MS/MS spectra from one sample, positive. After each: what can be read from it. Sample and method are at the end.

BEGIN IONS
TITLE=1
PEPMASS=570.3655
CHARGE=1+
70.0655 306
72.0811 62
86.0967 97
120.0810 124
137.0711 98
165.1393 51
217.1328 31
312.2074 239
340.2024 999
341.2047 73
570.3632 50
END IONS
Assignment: Tentative composition C31H48N5O5+. This ion alone may not settle the call. Confidence 0.58. RT 235 s.
Peak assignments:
70.0655 C4H8N+
72.0811 C4H10N+
86.0967 C5H12N+
120.0810 C8H10N+
137.0711 C7H9N2O+
165.1393 C10H17N2+
312.2074 C19H26N3O+
340.2024 C20H26N3O2+
570.3632 C31H48N5O5+ (precursor)

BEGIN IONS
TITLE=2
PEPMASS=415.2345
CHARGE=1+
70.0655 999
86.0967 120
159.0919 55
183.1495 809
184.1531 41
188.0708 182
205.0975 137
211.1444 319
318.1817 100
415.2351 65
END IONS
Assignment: Tentatively CCC(C)C(NC(=O)C1CCCN1)C(=O)NC(Cc1c[nH]c2ccccc12)C(=O)O or a related isomer (C22H30N4O4, [M+H]+). Confidence 0.53. RT 246 s.
Peak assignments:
70.0655 C4H8N+
86.0967 C5H12N+
159.0919 C10H11N2+
183.1495 C10H19N2O+
188.0708 C11H10NO2+
205.0975 C11H13N2O2+
211.1444 C11H19N2O2+
318.1817 C17H24N3O3+ loss of C5H7NO
415.2351 C22H31N4O4+ (precursor)
Candidates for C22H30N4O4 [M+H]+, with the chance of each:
CC(C)CC(NC(=O)C1CCCN1)C(=O)NC(Cc1c[nH]c2ccccc12)C(=O)O (23%)
CCC(C)C(NC(=O)C1CCCN1)C(=O)NC(Cc1c[nH]c2ccccc12)C(=O)O (10%)
something else (67%)

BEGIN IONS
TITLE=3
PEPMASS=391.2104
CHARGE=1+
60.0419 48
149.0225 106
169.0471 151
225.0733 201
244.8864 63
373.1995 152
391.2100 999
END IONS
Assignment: Likely formula C20H32O6 ([M+Na]+, ion C20H32NaO6+). Confidence 0.74. RT 270 s.
Peak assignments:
149.0225 C8H5O3+
169.0471 C6H10NaO4+
225.0733 C9H14NaO5+ loss of C11H18O
373.1995 C20H30NaO5+ loss of H2O
391.2100 C20H32NaO6+ (precursor)

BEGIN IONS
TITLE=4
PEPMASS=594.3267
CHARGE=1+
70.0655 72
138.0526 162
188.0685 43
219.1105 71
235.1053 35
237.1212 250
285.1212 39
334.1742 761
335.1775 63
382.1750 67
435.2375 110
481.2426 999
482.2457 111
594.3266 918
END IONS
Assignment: Tentatively CC(C)CC(NC(=O)C(Cc1ccccc1)NC(=O)C1CCCN1C(=O)C1CCCN1C(=O)C(N)C(C)C)C(=O)O or a related isomer (C30H45N5O6, [M+Na]+). Class: Polypeptides. Confidence 0.52. RT 210 s.
Peak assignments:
70.0655 C4H8N+
138.0526 C5H9NNaO2+
188.0685 C9H11NNaO2+
219.1105 C10H16N2NaO2+
237.1212 C10H18N2NaO3+
334.1742 C15H25N3NaO4+
382.1750 C19H25N3NaO4+
435.2375 C23H32N4NaO3+ loss of C7H13NO3
481.2426 C24H34N4NaO5+ loss of C6H11NO
594.3266 C30H45N5NaO6+ (precursor)
Candidates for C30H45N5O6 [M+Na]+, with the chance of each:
CC(C)CC(NC(=O)C(Cc1ccccc1)NC(=O)C1CCCN1C(=O)C1CCCN1C(=O)C(N)C(C)C)C(=O)O (37%)
CCC(C)C(NC(=O)C(Cc1ccccc1)NC(=O)C1CCCN1C(=O)C1CCCN1C(=O)C(N)C(C)C)C(=O)O (in silico) (7%)
something else (56%)

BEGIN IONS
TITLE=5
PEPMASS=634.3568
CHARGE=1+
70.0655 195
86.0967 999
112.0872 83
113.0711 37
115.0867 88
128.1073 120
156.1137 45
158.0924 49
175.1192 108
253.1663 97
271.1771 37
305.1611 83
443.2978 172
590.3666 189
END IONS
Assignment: Likely formula C30H47N7O8 ([M+H]+, ion C30H48N7O8+). Class: Carboxylic acids and derivatives. Confidence 0.82. RT 236 s.
Peak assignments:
70.0655 C4H8N+
86.0967 C5H12N+
112.0872 C5H10N3+
115.0867 C5H11N2O+
128.1073 C7H14NO+
156.1137 C7H14N3O+
158.0924 C6H12N3O2+
175.1192 C6H15N4O2+
253.1663 C12H21N4O2+
305.1611 C15H21N4O3+
443.2978 C20H39N6O5+ loss of C10H9NO3
590.3666 C29H48N7O6+ loss of CO2

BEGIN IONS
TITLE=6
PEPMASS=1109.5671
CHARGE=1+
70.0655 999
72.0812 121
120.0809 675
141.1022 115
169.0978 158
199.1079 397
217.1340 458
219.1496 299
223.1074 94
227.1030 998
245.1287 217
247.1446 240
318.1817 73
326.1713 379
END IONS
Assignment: Tentatively CC(NC(=O)C(NC(=O)C(N)Cc1ccccc1)C(C)C)C(=O)N1CCCC1C(=O)NC(Cc1ccccc1)C(=O)N1CCCC1C(=O)NC(CCC(=O)O)C(=O)NC(C(=O)NC(Cc1ccccc1)C(=O)NCC(=O)O)C(C)C or a related isomer (C57H76N10O13, [M+H]+). Class: Polypeptides. Confidence 0.50. RT 245 s.
Peak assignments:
70.0655 C4H8N+
72.0812 C4H10N+
120.0809 C8H10N+
141.1022 C7H13N2O+
169.0978 C8H13N2O2+
199.1079 C9H15N2O3+
217.1340 C13H17N2O+
219.1496 C13H19N2O+
223.1074 C11H15N2O3+
227.1030 C10H15N2O4+
245.1287 C14H17N2O2+
247.1446 C14H19N2O2+
318.1817 C17H24N3O3+
326.1713 C15H24N3O5+
Candidates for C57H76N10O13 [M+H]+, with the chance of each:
CC(NC(=O)C(NC(=O)C(N)Cc1ccccc1)C(C)C)C(=O)N1CCCC1C(=O)NC(Cc1ccccc1)C(=O)N1CCCC1C(=O)NC(CCC(=O)O)C(=O)NC(C(=O)NC(Cc1ccccc1)C(=O)NCC(=O)O)C(C)C (22%)
something else (78%)

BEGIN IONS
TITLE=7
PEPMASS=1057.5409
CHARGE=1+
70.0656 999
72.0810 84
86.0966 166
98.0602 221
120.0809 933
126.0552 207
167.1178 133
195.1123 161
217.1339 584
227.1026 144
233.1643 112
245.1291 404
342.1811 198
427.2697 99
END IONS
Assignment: Fragments with one fitting formula: 167.1178 C9H15N2O+, 126.0552 C6H8NO2+, 120.0809 C8H10N+, 98.0602 C5H8NO+, 86.0966 C5H12N+, 72.0810 C4H10N+, 70.0656 C4H8N+. Possible markers: 120.0809 (phenylalanine immonium), 86.0966 (leucine or isoleucine immonium), 70.0656 (proline immonium). RT 246 s.

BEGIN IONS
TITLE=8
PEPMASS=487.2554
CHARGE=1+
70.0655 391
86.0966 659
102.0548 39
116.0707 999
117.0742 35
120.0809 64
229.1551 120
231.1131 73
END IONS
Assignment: Tentative composition C25H35N4O6+. Confidence 0.66. RT 222 s.
Peak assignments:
70.0655 C4H8N+
86.0966 C5H12N+
116.0707 C5H10NO2+
120.0809 C8H10N+
229.1551 C11H21N2O3+
231.1131 C13H15N2O2+
Candidates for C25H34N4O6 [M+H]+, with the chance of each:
CC(C)CC(NC(=O)C(Cc1ccccc1)NC(=O)C1CCC(=O)N1)C(=O)N1CCCC1C(=O)O (in silico) (14%)
something else (86%)

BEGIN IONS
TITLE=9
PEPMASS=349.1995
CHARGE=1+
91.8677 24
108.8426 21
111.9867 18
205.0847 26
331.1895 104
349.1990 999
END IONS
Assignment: Tentative composition C18H30NaO5+. Confidence 0.83. RT 248 s.
Peak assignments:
205.0847 C10H14NaO3+ loss of C8H16O2
331.1895 C18H28NaO4+ loss of H2O
349.1990 C18H30NaO5+ (precursor)

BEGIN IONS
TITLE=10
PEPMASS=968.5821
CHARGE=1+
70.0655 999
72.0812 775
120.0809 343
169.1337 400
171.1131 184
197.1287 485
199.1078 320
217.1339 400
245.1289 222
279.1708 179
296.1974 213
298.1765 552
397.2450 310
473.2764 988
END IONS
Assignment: Tentatively CC(C)CC(NC(=O)C(Cc1ccccc1)NC(=O)C1CCCN1C(=O)C1CCCN1C(=O)C(NC(=O)C(NC(=O)C(NC(=O)C1CCCN1C(=O)C(N)C(C)O)C(C)C)C(C)C)C(C)C)C(=O)O or a related isomer (C49H77N9O11, [M+H]+). Class: Polypeptides. Confidence 0.51. RT 243 s.
Peak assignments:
70.0655 C4H8N+
72.0812 C4H10N+
120.0809 C8H10N+
169.1337 C9H17N2O+
171.1131 C8H15N2O2+
197.1287 C10H17N2O2+
199.1078 C9H15N2O3+
217.1339 C13H17N2O+
245.1289 C14H17N2O2+
279.1708 C15H23N2O3+
296.1974 C15H26N3O3+
298.1765 C14H24N3O4+
Candidates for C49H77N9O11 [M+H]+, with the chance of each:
CC(C)CC(NC(=O)C(Cc1ccccc1)NC(=O)C1CCCN1C(=O)C1CCCN1C(=O)C(NC(=O)C(NC(=O)C(NC(=O)C1CCCN1C(=O)C(N)C(C)O)C(C)C)C(C)C)C(C)C)C(=O)O (29%)
something else (71%)

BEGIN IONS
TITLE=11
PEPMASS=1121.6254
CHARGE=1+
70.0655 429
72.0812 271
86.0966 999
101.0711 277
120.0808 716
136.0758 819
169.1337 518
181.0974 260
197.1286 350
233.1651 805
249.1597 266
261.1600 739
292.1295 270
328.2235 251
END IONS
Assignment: Tentative composition C56H85N10O14+. Confidence 0.81. RT 238 s.
Peak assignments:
70.0655 C4H8N+
72.0812 C4H10N+
86.0966 C5H12N+
101.0711 C4H9N2O+
120.0808 C8H10N+
136.0758 C8H10NO+
169.1337 C9H17N2O+
181.0974 C9H13N2O2+
197.1286 C10H17N2O2+
233.1651 C14H21N2O+
249.1597 C14H21N2O2+
261.1600 C15H21N2O2+
292.1295 C14H18N3O4+
328.2235 C16H30N3O4+

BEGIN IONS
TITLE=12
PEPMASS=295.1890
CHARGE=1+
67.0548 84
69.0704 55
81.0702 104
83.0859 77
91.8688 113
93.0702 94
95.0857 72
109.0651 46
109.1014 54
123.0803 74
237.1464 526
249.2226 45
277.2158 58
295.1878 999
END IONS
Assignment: Fragments with one fitting formula: 123.0803 C8H11O+, 109.1014 C8H13+, 109.0651 C7H9O+, 95.0857 C7H11+, 93.0702 C7H9+, 83.0859 C6H11+, 81.0702 C6H9+, 69.0704 C5H9+, 67.0548 C5H7+. RT 270 s.

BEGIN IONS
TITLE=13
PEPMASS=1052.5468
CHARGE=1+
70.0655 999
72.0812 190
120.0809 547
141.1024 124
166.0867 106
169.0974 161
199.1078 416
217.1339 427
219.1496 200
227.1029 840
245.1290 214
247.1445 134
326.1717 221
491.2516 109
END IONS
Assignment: Tentatively CC(NC(=O)C(NC(=O)C(N)Cc1ccccc1)C(C)C)C(=O)N1CCCC1C(=O)NC(Cc1ccccc1)C(=O)N1CCCC1C(=O)NC(CCC(=O)O)C(=O)NC(C(=O)NC(Cc1ccccc1)C(=O)O)C(C)C or a related isomer (C55H73N9O12, [M+H]+). Confidence 0.64. RT 249 s.
Peak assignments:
70.0655 C4H8N+
72.0812 C4H10N+
120.0809 C8H10N+
141.1024 C7H13N2O+
166.0867 C9H12NO2+
169.0974 C8H13N2O2+
199.1078 C9H15N2O3+
217.1339 C13H17N2O+
219.1496 C13H19N2O+
227.1029 C10H15N2O4+
245.1290 C14H17N2O2+
247.1445 C14H19N2O2+
Candidates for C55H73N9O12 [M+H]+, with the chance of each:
CC(NC(=O)C(NC(=O)C(N)Cc1ccccc1)C(C)C)C(=O)N1CCCC1C(=O)NC(Cc1ccccc1)C(=O)N1CCCC1C(=O)NC(CCC(=O)O)C(=O)NC(C(=O)NC(Cc1ccccc1)C(=O)O)C(C)C (64%)
something else (36%)

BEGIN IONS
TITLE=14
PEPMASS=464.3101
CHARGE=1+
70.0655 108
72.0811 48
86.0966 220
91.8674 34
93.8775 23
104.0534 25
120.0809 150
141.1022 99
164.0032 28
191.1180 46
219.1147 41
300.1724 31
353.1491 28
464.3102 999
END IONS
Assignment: Likely formula C23H43N3O5 ([M+Na]+, ion C23H43N3NaO5+). This ion alone may not settle the call. Confidence 0.75. RT 220 s.
Peak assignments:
70.0655 C4H8N+
72.0811 C4H10N+
86.0966 C5H12N+
120.0809 C8H10N+
141.1022 C7H13N2O+
191.1180 C11H15N2O+
464.3102 C23H43N3NaO5+ (precursor)

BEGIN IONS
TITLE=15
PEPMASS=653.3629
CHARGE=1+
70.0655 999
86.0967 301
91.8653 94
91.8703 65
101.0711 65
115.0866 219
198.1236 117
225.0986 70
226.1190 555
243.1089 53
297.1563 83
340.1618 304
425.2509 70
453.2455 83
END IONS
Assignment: Likely formula C29H48N8O9 ([M+H]+, ion C29H49N8O9+). Confidence 0.87. RT 262 s.
Peak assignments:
70.0655 C4H8N+
86.0967 C5H12N+
101.0711 C4H9N2O+
115.0866 C5H11N2O+
198.1236 C9H16N3O2+
225.0986 C9H13N4O3+
226.1190 C10H16N3O3+
243.1089 C9H15N4O4+
453.2455 C20H33N6O6+

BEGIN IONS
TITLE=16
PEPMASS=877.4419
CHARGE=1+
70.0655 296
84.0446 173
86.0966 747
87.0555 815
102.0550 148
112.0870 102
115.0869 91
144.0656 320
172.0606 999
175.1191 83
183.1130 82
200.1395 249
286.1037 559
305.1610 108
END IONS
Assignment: Tentative composition C39H61N10O13+. Confidence 0.72. RT 223 s.
Peak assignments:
70.0655 C4H8N+
84.0446 C4H6NO+
86.0966 C5H12N+
87.0555 C3H7N2O+
102.0550 C4H8NO2+
112.0870 C5H10N3+
115.0869 C5H11N2O+
144.0656 C6H10NO3+
172.0606 C7H10NO4+
175.1191 C6H15N4O2+
183.1130 C9H15N2O2+
200.1395 C9H18N3O2+
286.1037 C11H16N3O6+
305.1610 C15H21N4O3+

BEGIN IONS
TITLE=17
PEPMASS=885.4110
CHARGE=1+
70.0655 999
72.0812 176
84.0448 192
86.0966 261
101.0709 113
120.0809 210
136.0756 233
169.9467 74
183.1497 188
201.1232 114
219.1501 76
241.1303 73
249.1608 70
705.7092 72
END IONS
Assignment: Likely formula C43H58N8O11 ([M+Na]+, ion C43H58N8NaO11+). Class: Polypeptides. This ion alone may not settle the call. Confidence 0.83. RT 218 s.
Peak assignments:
70.0655 C4H8N+
72.0812 C4H10N+
84.0448 C4H6NO+
86.0966 C5H12N+
101.0709 C4H9N2O+
120.0809 C8H10N+
136.0756 C8H10NO+
183.1497 C10H19N2O+
201.1232 C9H17N2O3+
219.1501 C13H19N2O+
241.1303 C10H17N4O3+

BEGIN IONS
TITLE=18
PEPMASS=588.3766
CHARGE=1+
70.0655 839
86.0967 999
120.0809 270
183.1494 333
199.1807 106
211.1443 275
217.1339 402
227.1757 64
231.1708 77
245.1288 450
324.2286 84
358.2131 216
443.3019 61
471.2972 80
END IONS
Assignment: Tentatively CCC(C)C(NC(=O)C1CCCN1C(=O)C(N)Cc1ccccc1)C(=O)NC(CC(C)C)C(=O)NC(C(=O)O)C(C)C or a related isomer (C31H49N5O6, [M+H]+). Confidence 0.53. RT 225 s.
Peak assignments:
70.0655 C4H8N+
86.0967 C5H12N+
120.0809 C8H10N+
183.1494 C10H19N2O+
199.1807 C11H23N2O+
211.1443 C11H19N2O2+
217.1339 C13H17N2O+
227.1757 C12H23N2O2+
231.1708 C11H23N2O3+
245.1288 C14H17N2O2+
324.2286 C17H30N3O3+
358.2131 C20H28N3O3+
443.3019 C25H39N4O3+ loss of C6H11NO3
471.2972 C26H39N4O4+ loss of C5H11NO2
Candidates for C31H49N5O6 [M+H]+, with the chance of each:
CCC(C)C(NC(=O)C(NC(=O)C1CCCN1C(=O)C(N)Cc1ccccc1)C(C)CC)C(=O)NC(C(=O)O)C(C)C (30%)
CCC(C)C(NC(=O)C1CCCN1C(=O)C(N)Cc1ccccc1)C(=O)NC(CC(C)C)C(=O)NC(C(=O)O)C(C)C (8%)
something else (62%)

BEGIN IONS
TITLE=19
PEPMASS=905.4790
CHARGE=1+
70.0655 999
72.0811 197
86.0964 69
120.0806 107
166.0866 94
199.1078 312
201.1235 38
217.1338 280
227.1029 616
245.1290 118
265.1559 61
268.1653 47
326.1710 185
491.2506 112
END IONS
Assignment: Tentatively CC(NC(=O)C(N)C(C)C)C(=O)N1CCCC1C(=O)NC(Cc1ccccc1)C(=O)N1CCCC1C(=O)NC(CCC(=O)O)C(=O)NC(C(=O)NC(Cc1ccccc1)C(=O)O)C(C)C or a related isomer (C46H64N8O11, [M+H]+). Class: Carboxylic acids and derivatives. Confidence 0.53. RT 231 s.
Peak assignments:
70.0655 C4H8N+
72.0811 C4H10N+
86.0964 C5H12N+
120.0806 C8H10N+
166.0866 C9H12NO2+
199.1078 C9H15N2O3+
217.1338 C13H17N2O+
227.1029 C10H15N2O4+
245.1290 C14H17N2O2+
265.1559 C14H21N2O3+
268.1653 C13H22N3O3+
326.1710 C15H24N3O5+
Candidates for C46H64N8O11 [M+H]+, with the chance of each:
CC(NC(=O)C(N)C(C)C)C(=O)N1CCCC1C(=O)NC(Cc1ccccc1)C(=O)N1CCCC1C(=O)NC(CCC(=O)O)C(=O)NC(C(=O)NC(Cc1ccccc1)C(=O)O)C(C)C (33%)
CC(NC(=O)C(NC(=O)C(N)Cc1ccccc1)C(C)C)C(=O)N1CCCC1C(=O)NC(Cc1ccccc1)C(=O)N1CCCC1C(=O)NC(CCC(=O)O)C(=O)NC(C(=O)O)C(C)C (4%)
something else (63%)

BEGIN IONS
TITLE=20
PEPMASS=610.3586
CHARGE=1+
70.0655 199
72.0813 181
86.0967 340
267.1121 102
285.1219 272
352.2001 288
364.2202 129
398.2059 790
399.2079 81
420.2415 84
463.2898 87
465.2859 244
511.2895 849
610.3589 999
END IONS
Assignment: Tentatively CCC(C)C(NC(=O)C(NC(=O)C1CCCN1C(=O)C(N)Cc1ccccc1)C(C)CC)C(=O)NC(C(=O)O)C(C)C or a related isomer (C31H49N5O6, [M+Na]+). Class: Polypeptides. Confidence 0.52. RT 225 s.
Peak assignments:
70.0655 C4H8N+
72.0813 C4H10N+
86.0967 C5H12N+
267.1121 C14H13N5O+•
285.1219 C14H18N2NaO3+
352.2001 C19H27N3NaO2+
398.2059 C20H29N3NaO4+
463.2898 C22H40N4NaO5+ loss of C9H9NO
511.2895 C26H40N4NaO5+ loss of C5H9NO
610.3589 C31H49N5NaO6+ (precursor)

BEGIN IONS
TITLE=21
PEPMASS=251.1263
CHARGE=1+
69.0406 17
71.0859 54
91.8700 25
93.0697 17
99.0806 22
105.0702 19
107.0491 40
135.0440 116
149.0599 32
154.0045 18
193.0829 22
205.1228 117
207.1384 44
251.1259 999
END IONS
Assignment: Tentative composition C12H20NaO4+. This ion alone may not settle the call. Confidence 0.73. RT 254 s.
Peak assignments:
71.0859 C5H11+ loss of C7H9NaO4
93.0697 C7H9+ loss of C5H11NaO4
99.0806 C6H11O+ loss of C6H9NaO3
105.0702 C8H9+ loss of C4H11NaO4
107.0491 C7H7O+ loss of C5H13NaO3
135.0440 C8H7O2+ loss of C4H13NaO2
149.0599 C9H9O2+ loss of C3H11NaO2
193.0829 C9H14NaO3+ loss of C3H6O
251.1259 C12H20NaO4+ (precursor)

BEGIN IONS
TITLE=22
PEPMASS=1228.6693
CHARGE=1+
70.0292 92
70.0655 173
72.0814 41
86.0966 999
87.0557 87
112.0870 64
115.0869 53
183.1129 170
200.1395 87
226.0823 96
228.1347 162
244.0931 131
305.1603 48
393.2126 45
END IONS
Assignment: Fragments with one fitting formula: 115.0869 C5H11N2O+, 112.0870 C5H10N3+, 87.0557 C3H7N2O+, 86.0966 C5H12N+, 70.0655 C4H8N+, 70.0292 C3H4NO+. Possible markers: 86.0966 (leucine or isoleucine immonium), 70.0655 (proline immonium). RT 240 s.

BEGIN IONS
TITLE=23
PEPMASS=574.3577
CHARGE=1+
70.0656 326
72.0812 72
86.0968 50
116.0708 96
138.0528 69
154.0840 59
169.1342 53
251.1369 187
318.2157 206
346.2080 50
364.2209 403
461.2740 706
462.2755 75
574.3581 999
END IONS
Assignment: Likely formula C28H49N5O6 ([M+Na]+, ion C28H49N5NaO6+). Confidence 0.89. RT 218 s.
Peak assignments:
70.0656 C4H8N+
72.0812 C4H10N+
86.0968 C5H12N+
116.0708 C5H10NO2+
138.0528 C5H9NNaO2+
154.0840 C6H13NNaO2+
169.1342 C9H17N2O+
251.1369 C11H20N2NaO3+
318.2157 C16H29N3NaO2+
364.2209 C17H31N3NaO4+
461.2740 C22H38N4NaO5+ loss of C6H11NO
574.3581 C28H49N5NaO6+ (precursor)
Candidates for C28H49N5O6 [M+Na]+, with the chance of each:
CCC(C)C(N)C(=O)N1CCCC1C(=O)NC(C(=O)N1CCCC1C(=O)NC(C(=O)O)C(C)CC)C(C)CC (in silico) (14%)
CC(C)CC(N)C(=O)N1CCCC1C(=O)NC(CC(C)C)C(=O)N1CCCC1C(=O)NC(CC(C)C)C(=O)O (7%)
something else (79%)

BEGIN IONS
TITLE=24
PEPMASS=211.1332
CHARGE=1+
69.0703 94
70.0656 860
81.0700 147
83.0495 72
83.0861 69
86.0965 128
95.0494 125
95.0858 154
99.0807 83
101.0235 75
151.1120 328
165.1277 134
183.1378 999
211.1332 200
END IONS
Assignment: Losses from the precursor: CO to 183.1378, CH2O2 to 165.1277, C2H4O2 to 151.1120. Fragments with one fitting formula: 165.1277 C11H17O+, 151.1120 C10H15O+, 101.0235 C4H5O3+, 99.0807 C6H11O+, 95.0858 C7H11+, 95.0494 C6H7O+, 86.0965 C5H12N+, 83.0861 C6H11+, 83.0495 C5H7O+, 81.0700 C6H9+, 69.0703 C5H9+. RT 255 s.

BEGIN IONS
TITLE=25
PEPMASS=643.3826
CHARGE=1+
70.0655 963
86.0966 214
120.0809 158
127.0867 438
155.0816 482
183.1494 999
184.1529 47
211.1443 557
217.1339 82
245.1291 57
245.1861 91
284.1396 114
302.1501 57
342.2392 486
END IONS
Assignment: Tentatively CCC(C)C(NC(=O)C1CCCN1C(=O)C(Cc1ccccc1)NC(=O)C1CCCN1C(=O)CN)C(=O)NC(CC(C)C)C(=O)O or a related isomer (C33H50N6O7, [M+H]+). Class: Polypeptides. Confidence 0.52. RT 227 s.
Peak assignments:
70.0655 C4H8N+
86.0966 C5H12N+
120.0809 C8H10N+
127.0867 C6H11N2O+
155.0816 C7H11N2O2+
183.1494 C10H19N2O+
211.1443 C11H19N2O2+
217.1339 C13H17N2O+
245.1291 C14H17N2O2+
245.1861 C12H25N2O3+
284.1396 C16H18N3O2+
302.1501 C16H20N3O3+
342.2392 C17H32N3O4+
Candidates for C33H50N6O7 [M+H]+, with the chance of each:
CCC(C)C(NC(=O)C(NC(=O)C1CCCN1C(=O)C(Cc1ccccc1)NC(=O)C1CCCN1C(=O)CN)C(C)CC)C(=O)O (20%)
CCC(C)C(NC(=O)C1CCCN1C(=O)C(Cc1ccccc1)NC(=O)C1CCCN1C(=O)CN)C(=O)NC(CC(C)C)C(=O)O (8%)
something else (72%)

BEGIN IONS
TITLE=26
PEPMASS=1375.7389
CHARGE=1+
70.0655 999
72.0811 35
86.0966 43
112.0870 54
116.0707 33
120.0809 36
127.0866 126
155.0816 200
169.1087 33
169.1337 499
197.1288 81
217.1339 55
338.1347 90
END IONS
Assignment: Fragments with one fitting formula: 169.1337 C9H17N2O+, 155.0816 C7H11N2O2+, 127.0866 C6H11N2O+, 112.0870 C5H10N3+, 70.0655 C4H8N+. Possible markers: 70.0655 (proline immonium). RT 223 s.

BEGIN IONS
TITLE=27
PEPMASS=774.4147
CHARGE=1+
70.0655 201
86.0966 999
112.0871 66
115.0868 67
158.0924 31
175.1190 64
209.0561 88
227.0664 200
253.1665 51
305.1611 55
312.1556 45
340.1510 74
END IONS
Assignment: Tentative composition C36H56N9O10+. Confidence 0.74. RT 224 s.
Peak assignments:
70.0655 C4H8N+
86.0966 C5H12N+
112.0871 C5H10N3+
115.0868 C5H11N2O+
175.1190 C6H15N4O2+
209.0561 C9H9N2O4+
227.0664 C9H11N2O5+
253.1665 C12H21N4O2+
305.1611 C15H21N4O3+
312.1556 C14H22N3O5+

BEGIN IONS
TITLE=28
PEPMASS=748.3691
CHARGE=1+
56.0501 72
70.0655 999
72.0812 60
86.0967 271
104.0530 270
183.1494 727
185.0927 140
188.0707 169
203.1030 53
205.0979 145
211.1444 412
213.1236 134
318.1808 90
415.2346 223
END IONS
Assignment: Tentatively CSCCC(NC(=O)C(NC(=O)C(N)C(C)O)C(C)O)C(=O)N1CCCC1C(=O)NC(CC(C)C)C(=O)NC(Cc1c[nH]c2ccccc12)C(=O)O or a related isomer (C35H53N7O9S, [M+H]+). Confidence 0.51. RT 216 s.
Peak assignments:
56.0501 C3H6N+
70.0655 C4H8N+
72.0812 C4H10N+
86.0967 C5H12N+
104.0530 C4H10NS+
183.1494 C10H19N2O+
185.0927 C8H13N2O3+
203.1030 C8H15N2O4+
205.0979 C11H13N2O2+
211.1444 C11H19N2O2+
213.1236 C10H17N2O3+
318.1808 C17H24N3O3+
Candidates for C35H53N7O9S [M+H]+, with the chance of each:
CSCCC(NC(=O)C(NC(=O)C(N)C(C)O)C(C)O)C(=O)N1CCCC1C(=O)NC(CC(C)C)C(=O)NC(Cc1c[nH]c2ccccc12)C(=O)O (33%)
something else (67%)

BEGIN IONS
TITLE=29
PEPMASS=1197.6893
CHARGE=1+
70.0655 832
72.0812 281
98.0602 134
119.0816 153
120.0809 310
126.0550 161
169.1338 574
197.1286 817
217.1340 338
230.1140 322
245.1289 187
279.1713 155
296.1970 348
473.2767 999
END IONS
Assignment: Fragments with one fitting formula: 169.1338 C9H17N2O+, 126.0550 C6H8NO2+, 120.0809 C8H10N+, 119.0816 C4H11N2O2+, 98.0602 C5H8NO+, 72.0812 C4H10N+, 70.0655 C4H8N+. Possible markers: 120.0809 (phenylalanine immonium), 70.0655 (proline immonium). RT 241 s.

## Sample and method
Organism: Pseudomonas psychrophila
Acquired on: Q Exactive
Preparation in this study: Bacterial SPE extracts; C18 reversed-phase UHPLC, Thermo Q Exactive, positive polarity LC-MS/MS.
Method: C18 RP, positive, Q Exactive
Data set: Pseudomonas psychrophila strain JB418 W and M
Tags: bacteria, cheese culture
